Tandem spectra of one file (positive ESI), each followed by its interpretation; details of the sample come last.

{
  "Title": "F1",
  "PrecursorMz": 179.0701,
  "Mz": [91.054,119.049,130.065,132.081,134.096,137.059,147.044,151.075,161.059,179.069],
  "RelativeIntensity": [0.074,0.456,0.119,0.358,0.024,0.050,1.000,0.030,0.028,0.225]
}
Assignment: Tentatively Methyl 4-hydroxycinnamate, COC(=O)C=Cc1ccc(O)cc1 (C10H10O3, [M+H]+). Likely class: Cinnamic acids and derivatives. Observed at 26 s.
Ranked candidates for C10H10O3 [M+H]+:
  Methyl 4-hydroxycinnamate, COC(=O)C=Cc1ccc(O)cc1 0.63
  methyl (2E)-3-(3-hydroxyphenyl)acrylate, COC(=O)C=Cc1cccc(O)c1 0.04
  other 0.33
Annotated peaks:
  179.069: precursor
  147.044: C9H7O2+
  137.059: C8H9O2+
  119.049: C8H7O+
  91.054: C7H7+

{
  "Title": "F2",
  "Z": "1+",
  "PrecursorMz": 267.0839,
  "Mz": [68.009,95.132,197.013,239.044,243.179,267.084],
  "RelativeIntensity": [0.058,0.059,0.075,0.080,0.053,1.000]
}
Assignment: Tentative composition C11H16NaO6+. Another ion of the same compound would help confirm this. Observed at 27 s.

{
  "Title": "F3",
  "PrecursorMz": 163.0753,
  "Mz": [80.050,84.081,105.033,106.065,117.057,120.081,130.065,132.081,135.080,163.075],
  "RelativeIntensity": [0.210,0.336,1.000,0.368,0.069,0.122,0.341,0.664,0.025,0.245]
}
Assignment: Small ions: 106.065 C7H8N+, 84.081 C5H10N+. No formula scored well. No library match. Observed at 28 s.

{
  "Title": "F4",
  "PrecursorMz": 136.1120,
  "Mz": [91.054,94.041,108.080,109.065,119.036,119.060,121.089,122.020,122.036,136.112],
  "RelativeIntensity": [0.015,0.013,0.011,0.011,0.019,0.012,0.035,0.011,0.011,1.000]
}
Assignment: Composition C9H14N+; not identified further. Observed at 29 s.

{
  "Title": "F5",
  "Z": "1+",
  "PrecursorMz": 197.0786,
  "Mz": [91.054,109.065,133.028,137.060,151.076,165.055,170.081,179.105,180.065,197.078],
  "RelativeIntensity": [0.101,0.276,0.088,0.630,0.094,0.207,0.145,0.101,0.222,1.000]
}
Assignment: Tentative composition C8H14NaO4+. A better scan would help confirm this. Observed at 30 s.

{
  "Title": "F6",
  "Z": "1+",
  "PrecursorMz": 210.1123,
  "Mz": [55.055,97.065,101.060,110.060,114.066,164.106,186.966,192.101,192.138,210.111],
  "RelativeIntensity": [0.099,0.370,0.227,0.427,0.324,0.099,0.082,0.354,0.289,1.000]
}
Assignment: Ion C11H16NO3+, likely [M+H]+ of C11H15NO3; structure open. Observed at 31 s.
Annotated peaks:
  210.111: precursor
  192.101: C11H14NO2+
  164.106: C10H14NO+
  110.060: C6H8NO+
  101.060: C5H9O2+
  97.065: C6H9O+
  55.055: C4H7+

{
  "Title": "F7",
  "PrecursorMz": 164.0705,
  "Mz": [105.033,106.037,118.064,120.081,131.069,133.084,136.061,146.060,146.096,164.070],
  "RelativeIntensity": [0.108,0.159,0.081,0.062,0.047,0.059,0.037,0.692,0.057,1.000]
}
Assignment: Ion C9H10NO2+, likely [M+H]+ of C9H9NO2; structure open. A better scan would help confirm this. Observed at 32 s.
Annotated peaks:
  164.070: precursor
  146.060: C9H8NO+
  120.081: C8H10N+
  118.064: C8H8N+
  105.033: C7H5O+

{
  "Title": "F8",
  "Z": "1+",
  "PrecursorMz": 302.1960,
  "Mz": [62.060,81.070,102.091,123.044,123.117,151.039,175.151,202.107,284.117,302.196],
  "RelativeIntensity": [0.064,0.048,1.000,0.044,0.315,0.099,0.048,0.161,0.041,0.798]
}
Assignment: [M+H]+ of C15H27NO5; a weak lead is CC1(C)CC(OC(=O)CCC(=O)O)CC(C)(C)N1CCO or something close to it. Observed at 33 s.
Ranked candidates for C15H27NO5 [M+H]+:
  CC1(C)CC(O)CC(C)(C)N1CCOC(=O)CCC(=O)O 0.30
  CC1(C)CC(OC(=O)CCC(=O)O)CC(C)(C)N1CCO 0.30
  other 0.40
Annotated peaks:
  302.196: precursor
  202.107: C9H16NO4+
  151.039: C8H7O3+
  123.117: C9H15+
  123.044: C7H7O2+
  102.091: C5H12NO+
  81.070: C6H9+
  62.060: C2H8NO+

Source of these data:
Source given for the study: environmental samples
MS platform: Q Exactive
Preparation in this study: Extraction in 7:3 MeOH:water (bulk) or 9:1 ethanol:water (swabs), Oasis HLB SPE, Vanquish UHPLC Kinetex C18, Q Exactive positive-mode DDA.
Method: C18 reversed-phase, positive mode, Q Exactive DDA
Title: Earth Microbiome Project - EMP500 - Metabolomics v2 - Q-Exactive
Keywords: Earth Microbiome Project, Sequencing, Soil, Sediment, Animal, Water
